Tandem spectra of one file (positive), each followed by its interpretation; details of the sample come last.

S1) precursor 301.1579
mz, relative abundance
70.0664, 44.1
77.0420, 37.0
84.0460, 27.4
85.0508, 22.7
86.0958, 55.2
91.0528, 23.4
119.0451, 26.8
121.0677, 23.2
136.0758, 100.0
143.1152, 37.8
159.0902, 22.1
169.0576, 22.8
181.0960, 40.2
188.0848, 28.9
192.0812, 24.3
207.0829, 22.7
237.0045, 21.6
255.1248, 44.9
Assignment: Low-mass fragments fit 86.0958 C5H12N+, 70.0664 C4H8N+. Eluted at 319 s.

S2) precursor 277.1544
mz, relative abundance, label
84.0451, 10.1, C4H6NO+
91.0546, 14.2, C7H7+
115.0528, 8.3, 
120.0808, 42.5, C8H10N+
147.0887, 13.3, 
173.1122, 11.6, 
174.1137, 18.8, C8H16NO3+
175.1277, 9.5, 
180.1033, 10.3, C10H14NO2+ loss of C5H7NO
187.1153, 11.3, 
189.1387, 11.3, C12H17N2+ loss of C3H4O3
202.1114, 9.4, C12H14N2O+•
203.1186, 49.2, C12H15N2O+ loss of C3H6O2
217.1382, 21.0, 
225.0977, 14.8, 
231.1162, 18.4, 
234.1362, 13.5, C13H18N2O2+•
277.1555, 100.0, precursor
Assignment: C15H21N2O3+; most likely C15H20N2O3 as [M+H]+. No structure assigned. Estimated probability 0.80. Eluted at 320 s.

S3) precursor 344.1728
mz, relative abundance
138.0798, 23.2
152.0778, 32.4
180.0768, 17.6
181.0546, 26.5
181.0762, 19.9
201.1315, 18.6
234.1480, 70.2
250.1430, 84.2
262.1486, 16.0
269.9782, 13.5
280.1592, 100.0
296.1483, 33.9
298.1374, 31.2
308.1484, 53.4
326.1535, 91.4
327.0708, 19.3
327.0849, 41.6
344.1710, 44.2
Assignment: Unknown. Eluted at 320 s.

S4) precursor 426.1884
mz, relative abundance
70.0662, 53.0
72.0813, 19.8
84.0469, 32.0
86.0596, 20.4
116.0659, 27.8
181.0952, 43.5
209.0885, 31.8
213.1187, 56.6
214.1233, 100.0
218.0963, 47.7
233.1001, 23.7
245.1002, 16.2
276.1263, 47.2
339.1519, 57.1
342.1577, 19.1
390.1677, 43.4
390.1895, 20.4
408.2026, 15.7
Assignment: Losses from the precursor: 2 H2O to 390.1677. Low-mass fragments fit 86.0596 C4H8NO+, 72.0813 C4H10N+, 70.0662 C4H8N+. Eluted at 320 s.

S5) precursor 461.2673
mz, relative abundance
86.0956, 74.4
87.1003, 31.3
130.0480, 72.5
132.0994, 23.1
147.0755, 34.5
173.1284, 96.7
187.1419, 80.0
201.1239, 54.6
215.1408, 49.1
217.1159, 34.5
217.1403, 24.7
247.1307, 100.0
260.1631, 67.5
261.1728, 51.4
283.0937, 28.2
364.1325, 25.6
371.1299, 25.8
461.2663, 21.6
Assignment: Low-mass fragments fit 147.0755 C5H11N2O3+, 86.0956 C5H12N+. Eluted at 320 s.

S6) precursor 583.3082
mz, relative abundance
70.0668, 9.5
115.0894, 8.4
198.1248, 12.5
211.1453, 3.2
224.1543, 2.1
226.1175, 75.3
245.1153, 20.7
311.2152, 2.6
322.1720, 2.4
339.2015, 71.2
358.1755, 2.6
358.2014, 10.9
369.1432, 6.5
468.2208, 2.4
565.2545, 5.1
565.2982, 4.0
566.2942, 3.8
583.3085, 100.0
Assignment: Unknown. Eluted at 320 s.

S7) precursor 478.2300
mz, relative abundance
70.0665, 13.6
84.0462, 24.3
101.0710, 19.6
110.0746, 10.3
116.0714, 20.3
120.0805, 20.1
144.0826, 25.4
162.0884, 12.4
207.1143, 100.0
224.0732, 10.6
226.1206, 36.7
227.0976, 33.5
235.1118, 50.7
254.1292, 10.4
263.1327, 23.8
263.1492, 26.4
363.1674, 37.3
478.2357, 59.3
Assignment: Low-mass fragments fit 120.0805 C8H10N+, 116.0714 C5H10NO2+, 101.0710 C4H9N2O+. Eluted at 321 s.

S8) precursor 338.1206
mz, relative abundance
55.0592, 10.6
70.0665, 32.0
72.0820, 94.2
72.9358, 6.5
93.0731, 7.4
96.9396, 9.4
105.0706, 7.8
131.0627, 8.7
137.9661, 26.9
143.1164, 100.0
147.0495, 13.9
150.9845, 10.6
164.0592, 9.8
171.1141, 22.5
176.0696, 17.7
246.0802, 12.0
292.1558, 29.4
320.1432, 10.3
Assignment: Losses from the precursor: C6H10O5 to 176.0696. Low-mass fragments fit 105.0706 C8H9+, 72.0820 C4H10N+. Eluted at 322 s.

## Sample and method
Source given for the study: vinegar
MS platform: Agilent 5977B,  TripleTOF5600
Material: commercial vinegar
Data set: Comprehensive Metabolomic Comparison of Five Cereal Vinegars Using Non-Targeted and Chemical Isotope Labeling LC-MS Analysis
Keywords: GC-MS, LC-MS
